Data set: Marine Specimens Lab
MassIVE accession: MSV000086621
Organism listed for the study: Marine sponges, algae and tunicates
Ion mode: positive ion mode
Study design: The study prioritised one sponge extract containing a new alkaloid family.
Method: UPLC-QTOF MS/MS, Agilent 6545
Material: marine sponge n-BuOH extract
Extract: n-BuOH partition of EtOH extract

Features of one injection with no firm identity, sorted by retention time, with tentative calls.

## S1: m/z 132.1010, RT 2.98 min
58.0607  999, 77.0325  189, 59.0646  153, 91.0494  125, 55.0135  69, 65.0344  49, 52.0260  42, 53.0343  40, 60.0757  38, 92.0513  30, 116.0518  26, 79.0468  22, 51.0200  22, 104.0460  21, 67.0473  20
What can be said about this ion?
The ion is C6H14NO2+. This scan alone may not settle the call. Much of the strong signal is not assigned to this ion.

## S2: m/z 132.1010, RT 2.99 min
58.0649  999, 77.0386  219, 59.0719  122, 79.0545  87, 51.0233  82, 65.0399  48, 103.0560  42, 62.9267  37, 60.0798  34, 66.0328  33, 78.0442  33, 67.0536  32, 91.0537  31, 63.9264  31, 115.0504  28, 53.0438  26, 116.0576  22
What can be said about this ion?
Likely formula C6H13NO2 ([M+H]+, ion C6H14NO2+). Confidence 0.72.
Peak formulas, by exact mass: 51.0233: C4H3+ (loss of C2H11NO2) | 58.0649: C3H8N+ (loss of C3H6O2) | 65.0399: C5H5+ (loss of CH9NO2) | 79.0545: C6H7+ (loss of 2 H2O + NH3)
Candidates, with the chance of each: Alanine betaine, CC(C(=O)[O-])[N+](C)(C)C as [M+H]+ (32%) | (2-methoxy-2-oxoethyl)-trimethylazanium, COC(=O)C[N+](C)(C)C as [M]+ (7%) | Beta-alanine betaine, C[N+](C)(C)CCC(=O)[O-] as [M+H]+ (4%) | (3-hydroxy-2-oxopropyl)-trimethylazanium, C[N+](C)(C)CC(=O)CO as [M]+ (4%) | something else (53%)

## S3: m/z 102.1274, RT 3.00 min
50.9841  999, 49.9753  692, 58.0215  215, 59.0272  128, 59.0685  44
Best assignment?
The ion is C6H16N+. Much of the strong signal is not assigned to this ion.

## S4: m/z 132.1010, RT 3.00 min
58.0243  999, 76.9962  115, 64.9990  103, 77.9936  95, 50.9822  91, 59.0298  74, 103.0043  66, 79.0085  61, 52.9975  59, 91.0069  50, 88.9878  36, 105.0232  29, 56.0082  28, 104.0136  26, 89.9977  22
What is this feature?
Best ion formula, uncertain: C6H14NO2+. Much of the strong signal is not assigned to this ion.

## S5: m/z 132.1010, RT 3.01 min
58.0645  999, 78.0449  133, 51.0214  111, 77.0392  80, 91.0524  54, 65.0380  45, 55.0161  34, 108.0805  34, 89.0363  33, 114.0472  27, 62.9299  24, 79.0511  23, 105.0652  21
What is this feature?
The ion is C6H14NO2+. This scan alone may not settle the call. Confidence 0.98.
Peak formulas, by exact mass: 51.0214: C4H3+ (loss of C2H11NO2) | 58.0645: C3H8N+ (loss of C3H6O2) | 65.0380: C5H5+ (loss of CH9NO2)
Candidates, with the chance of each: (3-hydroxy-2-oxopropyl)-trimethylazanium, C[N+](C)(C)CC(=O)CO as [M]+ (4%) | Alanine betaine, CC(C(=O)[O-])[N+](C)(C)C as [M]+ (4%) | (2-methoxy-2-oxoethyl)-trimethylazanium, COC(=O)C[N+](C)(C)C as [M]+ (3%) | something else (89%)

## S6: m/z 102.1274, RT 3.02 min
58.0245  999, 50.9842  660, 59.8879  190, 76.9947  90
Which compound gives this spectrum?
Best ion formula, uncertain: C6H16N+. Much of the strong signal is not assigned to this ion.

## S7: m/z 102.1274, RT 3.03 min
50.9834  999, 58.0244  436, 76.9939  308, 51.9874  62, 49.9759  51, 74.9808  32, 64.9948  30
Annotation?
Best ion formula, uncertain: C6H16N+. Much of the strong signal is not assigned to this ion.

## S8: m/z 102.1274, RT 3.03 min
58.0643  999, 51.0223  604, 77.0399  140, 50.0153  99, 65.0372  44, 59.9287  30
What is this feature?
Likely formula C6H15N ([M+H]+, ion C6H16N+). Confidence 0.88.
Peak formulas, by exact mass: 58.0643: C3H8N+ (loss of C3H8)
Candidates, with the chance of each: Triethylamine, CCN(CC)CC as [M+H]+ (41%) | trimethyl(propyl)azanium, CCC[N+](C)(C)C as [M]+ (6%) | N,N-dimethylbutylamine, CCCCN(C)C as [M+H]+ (5%) | hexylamine, CCCCCCN as [M+H]+ (3%) | something else (45%)

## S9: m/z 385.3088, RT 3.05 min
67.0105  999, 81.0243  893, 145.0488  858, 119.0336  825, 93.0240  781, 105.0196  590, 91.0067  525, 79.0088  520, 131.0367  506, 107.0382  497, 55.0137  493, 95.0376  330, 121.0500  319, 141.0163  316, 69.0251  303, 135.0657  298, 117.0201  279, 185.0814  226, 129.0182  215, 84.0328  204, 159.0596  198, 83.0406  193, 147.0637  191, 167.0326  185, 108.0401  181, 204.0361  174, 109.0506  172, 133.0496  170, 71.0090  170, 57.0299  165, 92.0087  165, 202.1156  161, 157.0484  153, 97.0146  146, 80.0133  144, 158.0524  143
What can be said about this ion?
Best ion formula, uncertain: C26H41O2+. This scan alone may not settle the call. Much of the strong signal is not assigned to this ion.

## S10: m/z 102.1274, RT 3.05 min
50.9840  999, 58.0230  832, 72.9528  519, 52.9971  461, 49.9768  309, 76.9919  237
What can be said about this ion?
Best ion formula, uncertain: C6H16N+. Much of the strong signal is not assigned to this ion.

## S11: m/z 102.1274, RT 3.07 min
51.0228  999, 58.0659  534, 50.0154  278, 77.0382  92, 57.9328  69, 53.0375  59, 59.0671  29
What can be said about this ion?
Likely formula C6H15N ([M+H]+, ion C6H16N+).

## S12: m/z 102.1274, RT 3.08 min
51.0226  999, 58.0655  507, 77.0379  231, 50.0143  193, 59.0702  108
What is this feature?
Likely formula C6H15N ([M+H]+, ion C6H16N+).

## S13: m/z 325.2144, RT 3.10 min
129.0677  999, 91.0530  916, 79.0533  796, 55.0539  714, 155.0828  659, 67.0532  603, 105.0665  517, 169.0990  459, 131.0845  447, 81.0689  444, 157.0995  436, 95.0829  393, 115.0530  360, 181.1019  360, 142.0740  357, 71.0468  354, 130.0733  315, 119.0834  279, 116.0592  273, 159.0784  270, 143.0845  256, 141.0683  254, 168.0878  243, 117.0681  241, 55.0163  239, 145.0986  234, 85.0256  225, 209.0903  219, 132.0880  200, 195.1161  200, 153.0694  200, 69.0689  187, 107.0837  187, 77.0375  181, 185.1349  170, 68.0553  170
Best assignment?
The ion is C22H29O2+. This scan alone may not settle the call. Much of the strong signal is not assigned to this ion.

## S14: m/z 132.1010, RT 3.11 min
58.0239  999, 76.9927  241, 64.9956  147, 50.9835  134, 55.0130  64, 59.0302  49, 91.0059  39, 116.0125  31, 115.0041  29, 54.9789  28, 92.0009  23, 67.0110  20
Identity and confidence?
Best ion formula, uncertain: C6H14NO2+. Much of the strong signal is not assigned to this ion.

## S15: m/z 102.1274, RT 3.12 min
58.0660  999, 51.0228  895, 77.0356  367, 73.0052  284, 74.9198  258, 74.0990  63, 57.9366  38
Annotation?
Likely formula C6H15N ([M+H]+, ion C6H16N+).

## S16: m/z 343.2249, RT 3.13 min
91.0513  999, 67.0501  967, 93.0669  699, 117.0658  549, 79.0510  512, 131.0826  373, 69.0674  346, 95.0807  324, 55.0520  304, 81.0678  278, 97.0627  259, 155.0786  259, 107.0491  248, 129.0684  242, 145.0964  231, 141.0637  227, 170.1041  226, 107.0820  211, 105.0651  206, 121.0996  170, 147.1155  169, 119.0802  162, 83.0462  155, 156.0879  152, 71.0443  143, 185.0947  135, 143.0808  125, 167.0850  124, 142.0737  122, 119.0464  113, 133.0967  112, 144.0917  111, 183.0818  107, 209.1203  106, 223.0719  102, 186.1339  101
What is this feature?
The ion is C22H31O3+. Much of the strong signal is not assigned to this ion.
